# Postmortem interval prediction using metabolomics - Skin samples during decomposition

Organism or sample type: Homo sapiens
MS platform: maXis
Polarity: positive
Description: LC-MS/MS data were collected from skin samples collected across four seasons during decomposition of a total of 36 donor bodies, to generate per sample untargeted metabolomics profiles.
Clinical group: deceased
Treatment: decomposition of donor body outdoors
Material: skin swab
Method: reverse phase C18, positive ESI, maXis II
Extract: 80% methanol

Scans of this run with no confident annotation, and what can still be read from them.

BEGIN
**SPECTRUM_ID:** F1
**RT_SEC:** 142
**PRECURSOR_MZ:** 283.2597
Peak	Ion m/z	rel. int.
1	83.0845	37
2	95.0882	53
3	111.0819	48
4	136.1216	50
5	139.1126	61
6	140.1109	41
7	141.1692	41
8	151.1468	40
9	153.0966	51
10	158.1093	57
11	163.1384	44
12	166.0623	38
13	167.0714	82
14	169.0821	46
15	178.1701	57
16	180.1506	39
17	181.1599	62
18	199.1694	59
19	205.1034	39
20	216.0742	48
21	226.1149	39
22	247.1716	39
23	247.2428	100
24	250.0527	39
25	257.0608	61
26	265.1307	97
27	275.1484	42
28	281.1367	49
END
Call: Best ion formula, uncertain: C18H35O2+. A better scan would help confirm this.

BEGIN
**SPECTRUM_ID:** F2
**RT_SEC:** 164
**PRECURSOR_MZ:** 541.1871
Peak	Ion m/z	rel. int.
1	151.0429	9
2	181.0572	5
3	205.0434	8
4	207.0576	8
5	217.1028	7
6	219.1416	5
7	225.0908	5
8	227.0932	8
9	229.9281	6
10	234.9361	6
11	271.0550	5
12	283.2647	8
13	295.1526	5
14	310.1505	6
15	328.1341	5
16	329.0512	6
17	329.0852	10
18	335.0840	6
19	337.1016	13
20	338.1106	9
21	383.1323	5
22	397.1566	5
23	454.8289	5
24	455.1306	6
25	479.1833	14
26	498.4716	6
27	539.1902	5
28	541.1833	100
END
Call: Best ion formula, uncertain: C23H34NaO13+. Another ion of the same compound would help confirm this.

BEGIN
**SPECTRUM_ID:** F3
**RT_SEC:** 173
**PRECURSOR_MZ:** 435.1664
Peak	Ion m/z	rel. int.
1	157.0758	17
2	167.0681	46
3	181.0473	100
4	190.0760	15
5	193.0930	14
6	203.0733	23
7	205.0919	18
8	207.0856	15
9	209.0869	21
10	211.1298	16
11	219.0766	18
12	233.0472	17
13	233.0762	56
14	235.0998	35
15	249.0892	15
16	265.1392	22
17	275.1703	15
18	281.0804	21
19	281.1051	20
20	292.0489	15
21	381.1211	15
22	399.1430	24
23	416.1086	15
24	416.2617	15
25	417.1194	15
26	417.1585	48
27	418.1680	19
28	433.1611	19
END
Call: Losses from the precursor: H2O to 417.1585. Formula candidates: C18H28N4NaO5S+ (score 0.08, explains 96%). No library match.

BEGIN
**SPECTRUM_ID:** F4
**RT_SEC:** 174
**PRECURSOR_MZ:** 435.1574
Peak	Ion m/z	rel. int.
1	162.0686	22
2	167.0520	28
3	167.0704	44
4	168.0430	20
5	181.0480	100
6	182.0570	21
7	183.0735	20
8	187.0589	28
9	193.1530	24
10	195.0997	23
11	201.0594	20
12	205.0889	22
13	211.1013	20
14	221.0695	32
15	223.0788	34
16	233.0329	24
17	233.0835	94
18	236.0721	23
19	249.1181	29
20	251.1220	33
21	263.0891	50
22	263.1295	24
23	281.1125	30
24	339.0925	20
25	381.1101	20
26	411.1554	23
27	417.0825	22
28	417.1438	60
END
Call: Formula candidates: C21H27N2O6S+ (score 0.22, explains 96%). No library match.

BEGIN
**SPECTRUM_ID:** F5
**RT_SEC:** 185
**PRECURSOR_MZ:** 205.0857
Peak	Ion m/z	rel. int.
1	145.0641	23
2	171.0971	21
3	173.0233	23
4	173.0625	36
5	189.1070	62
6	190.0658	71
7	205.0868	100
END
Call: Ion formula C12H13O3+; adduct and structure open. A better scan would help confirm this. Much of the strong signal is not assigned to this ion.

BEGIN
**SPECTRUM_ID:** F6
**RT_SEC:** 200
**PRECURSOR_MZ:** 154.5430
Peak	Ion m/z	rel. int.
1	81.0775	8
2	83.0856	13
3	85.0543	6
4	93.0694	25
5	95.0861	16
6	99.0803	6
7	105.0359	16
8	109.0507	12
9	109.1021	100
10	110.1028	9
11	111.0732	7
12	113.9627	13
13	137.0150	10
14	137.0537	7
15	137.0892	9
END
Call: No confident formula. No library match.

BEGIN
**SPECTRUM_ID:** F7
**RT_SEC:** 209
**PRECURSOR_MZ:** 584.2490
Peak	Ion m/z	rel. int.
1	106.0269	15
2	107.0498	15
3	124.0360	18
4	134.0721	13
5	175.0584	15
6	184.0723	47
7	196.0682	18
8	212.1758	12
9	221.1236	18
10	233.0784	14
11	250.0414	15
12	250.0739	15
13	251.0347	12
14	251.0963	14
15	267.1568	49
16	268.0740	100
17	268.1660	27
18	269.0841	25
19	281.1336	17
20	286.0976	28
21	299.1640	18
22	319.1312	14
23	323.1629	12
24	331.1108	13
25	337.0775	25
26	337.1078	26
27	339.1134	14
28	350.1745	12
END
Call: Formula candidates: C31H38NO10+ (score 0.18, explains 96%). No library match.

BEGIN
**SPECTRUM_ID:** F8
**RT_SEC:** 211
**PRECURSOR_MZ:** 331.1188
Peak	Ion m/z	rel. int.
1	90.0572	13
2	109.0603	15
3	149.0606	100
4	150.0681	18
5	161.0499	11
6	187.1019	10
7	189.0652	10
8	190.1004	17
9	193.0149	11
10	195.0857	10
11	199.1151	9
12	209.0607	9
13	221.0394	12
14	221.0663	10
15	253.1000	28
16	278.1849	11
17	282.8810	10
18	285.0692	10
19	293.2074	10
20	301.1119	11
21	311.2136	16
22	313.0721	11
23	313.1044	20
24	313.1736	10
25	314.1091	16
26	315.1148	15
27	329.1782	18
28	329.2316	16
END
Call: Losses from the precursor: CH2O to 301.1119, C2H8NO4P to 190.1004. No confident formula. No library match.

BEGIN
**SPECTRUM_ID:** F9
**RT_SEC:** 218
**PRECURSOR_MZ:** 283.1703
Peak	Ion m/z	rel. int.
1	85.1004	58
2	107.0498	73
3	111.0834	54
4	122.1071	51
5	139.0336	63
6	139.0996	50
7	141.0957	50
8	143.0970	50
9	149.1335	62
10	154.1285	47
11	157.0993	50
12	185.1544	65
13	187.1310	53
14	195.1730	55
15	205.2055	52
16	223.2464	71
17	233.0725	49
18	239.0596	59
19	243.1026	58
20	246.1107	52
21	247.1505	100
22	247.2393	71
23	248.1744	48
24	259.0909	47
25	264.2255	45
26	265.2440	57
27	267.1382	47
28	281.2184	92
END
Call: Best ion formula, uncertain: C19H23O2+. A better scan would help confirm this. Much of the strong signal is not assigned to this ion.

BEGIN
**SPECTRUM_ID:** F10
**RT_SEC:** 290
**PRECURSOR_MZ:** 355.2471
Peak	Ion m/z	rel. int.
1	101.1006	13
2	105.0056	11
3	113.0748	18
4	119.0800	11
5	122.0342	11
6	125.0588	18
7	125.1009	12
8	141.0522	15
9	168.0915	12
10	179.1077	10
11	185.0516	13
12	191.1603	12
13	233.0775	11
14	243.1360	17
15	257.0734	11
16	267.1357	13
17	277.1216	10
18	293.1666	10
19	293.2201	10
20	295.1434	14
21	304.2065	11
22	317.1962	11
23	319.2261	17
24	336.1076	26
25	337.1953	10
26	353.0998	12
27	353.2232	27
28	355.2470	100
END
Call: Losses from the precursor: 2 H2O to 319.2261. By mass alone: 119.0800 C4H11N2O2+. No confident formula. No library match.

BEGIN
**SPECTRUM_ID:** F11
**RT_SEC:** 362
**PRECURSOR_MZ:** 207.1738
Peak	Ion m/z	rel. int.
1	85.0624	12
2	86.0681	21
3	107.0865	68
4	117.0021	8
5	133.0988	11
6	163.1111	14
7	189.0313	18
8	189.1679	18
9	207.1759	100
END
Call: Best ion formula, uncertain: C14H23O+.

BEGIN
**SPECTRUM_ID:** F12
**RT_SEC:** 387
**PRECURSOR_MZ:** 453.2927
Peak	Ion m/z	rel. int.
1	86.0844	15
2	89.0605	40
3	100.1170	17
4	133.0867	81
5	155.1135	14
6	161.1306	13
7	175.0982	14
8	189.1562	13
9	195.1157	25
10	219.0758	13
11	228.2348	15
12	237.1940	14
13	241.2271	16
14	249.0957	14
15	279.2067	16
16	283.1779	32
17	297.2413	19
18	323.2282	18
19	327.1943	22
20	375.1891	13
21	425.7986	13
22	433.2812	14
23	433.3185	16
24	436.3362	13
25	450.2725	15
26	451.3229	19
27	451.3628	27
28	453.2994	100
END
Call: By mass alone: 89.0605 C4H9O2+. Often a marker: 89.0605 (polyethylene glycol unit); isomers are possible. No confident formula. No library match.

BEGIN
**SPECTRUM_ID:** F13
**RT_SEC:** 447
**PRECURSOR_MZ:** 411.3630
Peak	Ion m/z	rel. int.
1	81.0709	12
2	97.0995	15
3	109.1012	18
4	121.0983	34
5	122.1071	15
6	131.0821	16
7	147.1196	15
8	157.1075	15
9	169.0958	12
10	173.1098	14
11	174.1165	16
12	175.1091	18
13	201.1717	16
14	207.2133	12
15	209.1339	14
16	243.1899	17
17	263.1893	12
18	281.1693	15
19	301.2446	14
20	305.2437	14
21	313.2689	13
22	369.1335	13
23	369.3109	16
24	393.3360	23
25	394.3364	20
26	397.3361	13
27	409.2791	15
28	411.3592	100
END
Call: Losses from the precursor: NH3 to 394.3364. By mass alone: 97.0995 C7H13+, 81.0709 C6H9+. No confident formula. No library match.

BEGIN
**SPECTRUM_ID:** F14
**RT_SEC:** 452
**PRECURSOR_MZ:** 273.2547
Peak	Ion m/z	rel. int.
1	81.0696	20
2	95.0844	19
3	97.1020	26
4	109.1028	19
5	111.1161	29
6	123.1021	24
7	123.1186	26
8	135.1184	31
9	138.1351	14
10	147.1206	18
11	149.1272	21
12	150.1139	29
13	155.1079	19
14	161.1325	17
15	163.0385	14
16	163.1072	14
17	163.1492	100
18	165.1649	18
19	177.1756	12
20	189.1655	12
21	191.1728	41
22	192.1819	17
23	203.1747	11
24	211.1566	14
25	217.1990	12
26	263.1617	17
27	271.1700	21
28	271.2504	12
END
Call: Best ion formula, uncertain: C20H33+.
Fragment ions: 81.0696 = C6H9+ loss of C14H24; 95.0844 = C7H11+ loss of C13H22; 97.1020 = C7H13+ loss of C13H20; 109.1028 = C8H13+ loss of C12H20; 111.1161 = C8H15+ loss of C12H18; 123.1186 = C9H15+ loss of C11H18; 135.1184 = C10H15+ loss of C10H18; 161.1325 = C12H17+ loss of C8H16; 163.1492 = C12H19+ loss of C8H14; 165.1649 = C12H21+ loss of C8H12; 189.1655 = C14H21+ loss of C6H12

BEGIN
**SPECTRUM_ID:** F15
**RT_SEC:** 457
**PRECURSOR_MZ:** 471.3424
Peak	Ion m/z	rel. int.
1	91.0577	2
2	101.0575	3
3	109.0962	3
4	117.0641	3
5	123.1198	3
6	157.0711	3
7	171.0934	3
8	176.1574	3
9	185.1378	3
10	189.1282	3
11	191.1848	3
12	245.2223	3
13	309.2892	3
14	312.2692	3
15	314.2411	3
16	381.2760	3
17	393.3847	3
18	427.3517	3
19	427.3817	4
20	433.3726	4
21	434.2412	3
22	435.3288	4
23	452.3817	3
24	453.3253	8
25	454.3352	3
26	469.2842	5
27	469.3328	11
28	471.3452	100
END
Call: Best ion formula, uncertain: C30H47O4+. A better scan would help confirm this.

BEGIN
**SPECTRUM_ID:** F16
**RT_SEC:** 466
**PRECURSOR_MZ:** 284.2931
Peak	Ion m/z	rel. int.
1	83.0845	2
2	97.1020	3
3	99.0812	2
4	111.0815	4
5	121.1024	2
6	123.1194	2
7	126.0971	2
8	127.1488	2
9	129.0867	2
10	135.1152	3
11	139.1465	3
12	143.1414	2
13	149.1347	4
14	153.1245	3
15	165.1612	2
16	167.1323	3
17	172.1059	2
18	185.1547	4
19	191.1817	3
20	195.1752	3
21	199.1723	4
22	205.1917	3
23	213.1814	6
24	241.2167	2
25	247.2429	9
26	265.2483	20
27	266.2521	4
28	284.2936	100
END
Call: Best ion formula, uncertain: C18H38NO+.

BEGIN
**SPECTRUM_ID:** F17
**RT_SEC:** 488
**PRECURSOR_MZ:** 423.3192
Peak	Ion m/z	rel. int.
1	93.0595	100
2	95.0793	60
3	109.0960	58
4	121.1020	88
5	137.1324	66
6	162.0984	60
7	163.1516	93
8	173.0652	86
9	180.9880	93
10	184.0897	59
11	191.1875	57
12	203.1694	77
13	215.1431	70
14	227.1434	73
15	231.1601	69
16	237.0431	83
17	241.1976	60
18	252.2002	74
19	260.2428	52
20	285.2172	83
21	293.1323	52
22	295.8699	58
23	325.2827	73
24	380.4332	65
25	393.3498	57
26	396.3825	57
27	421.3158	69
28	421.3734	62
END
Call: Best ion formula, uncertain: C27H44NaO2+. Another ion of the same compound would help confirm this.

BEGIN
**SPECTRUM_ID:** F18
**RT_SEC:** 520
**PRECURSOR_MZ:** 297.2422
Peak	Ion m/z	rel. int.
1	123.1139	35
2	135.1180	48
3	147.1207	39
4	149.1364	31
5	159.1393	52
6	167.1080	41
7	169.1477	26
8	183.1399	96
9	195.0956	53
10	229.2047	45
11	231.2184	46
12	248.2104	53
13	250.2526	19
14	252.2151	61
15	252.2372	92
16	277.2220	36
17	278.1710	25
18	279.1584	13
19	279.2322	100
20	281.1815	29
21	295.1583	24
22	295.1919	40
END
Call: Likely formula C18H32O3 ([M+H]+, ion C18H33O3+). Much of the strong signal is not assigned to this ion.

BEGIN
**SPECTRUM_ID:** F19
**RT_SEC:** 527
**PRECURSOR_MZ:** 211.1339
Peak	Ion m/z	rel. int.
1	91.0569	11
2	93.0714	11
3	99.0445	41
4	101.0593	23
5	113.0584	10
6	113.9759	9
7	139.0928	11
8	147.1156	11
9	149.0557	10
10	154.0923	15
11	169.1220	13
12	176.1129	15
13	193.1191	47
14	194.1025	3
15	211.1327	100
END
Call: Ion formula C12H19O3+; adduct and structure open. A better scan would help confirm this.
